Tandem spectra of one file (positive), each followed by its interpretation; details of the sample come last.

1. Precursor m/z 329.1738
dominant (>20%): 119.049 [C8H7O+], 157.101 [C12H13+]
intermediate (5-20%): 90.977, 105.070 [C8H9+], 131.086 [C10H11+], 142.078, 175.112 [C12H15O+]
minor (<5%): 107.058, 120.053, 220.934, 294.190
-> Tentative composition C20H25O4+. tR 311 s.

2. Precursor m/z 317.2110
dominant (>20%): 97.065 [C6H9O+], 109.065 [C7H9O+], 180.102, 317.210 [C20H29O3+ (precursor)]
intermediate (5-20%): 72.953, 117.926, 133.066 [C9H9O+], 259.129, 299.200 [C20H27O2+ (loss of H2O)]
-> C20H29O3+; most likely C20H28O3 as [M+H]+. No structure assigned. Likely class: Steroids and steroid derivatives. tR 309 s.
Chance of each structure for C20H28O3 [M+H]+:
- CC12CCC(=O)C=C1CCC1C2CCC2(C)C(C(=O)O)CCC12 (0.16)
- CC(=O)C1CCC2C3CCC4=CC(=O)CCC4(C)C3CCC12O (0.11)
- CC1OC(=O)CC2C3CCC4=CC(=O)CCC4(C)C3CCC12C (0.10)
- CC12CCC(=O)C=C1CCC1C2CCC2(C)C(O)=C(O)CCC12 (0.09)
- Testosterone formate, CC12CCC(=O)C=C1CCC1C2CCC2(C)C(OC=O)CCC12 (0.06)
- other (0.48)

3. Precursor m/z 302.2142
dominant (>20%): 81.070 [C6H9+], 95.086 [C7H11+], 109.101 [C8H13+], 133.101 [C10H13+], 165.164 [C12H21+], 189.164 [C14H21+], 207.175 [C14H23O+ (loss of C2H9NOS)]
intermediate (5-20%): 55.055 [C4H7+], 67.055 [C5H7+], 69.070 [C5H9+], 83.086 [C6H11+], 91.054 [C7H7+], 93.070 [C7H9+], 97.101 [C7H13+], 105.070 [C8H9+], 107.086 [C8H11+], 111.117 [C8H15+], 119.086 [C9H11+], 121.101 [C9H13+], 123.081 [C8H11O+], 123.117 [C9H15+], 135.117 [C10H15+], 137.096 [C9H13O+], 147.117 [C11H15+], 149.133 [C11H17+], 151.112 [C10H15O+], 161.133 [C12H17+], 163.148 [C12H19+], 166.167, 285.188 [C16H29O2S+ (loss of NH3)]
minor (<5%): 57.070 [C4H9+], 71.049, 85.065, 125.096, 190.167, 225.185
-> Tentative composition C16H32NO2S+. tR 311 s.
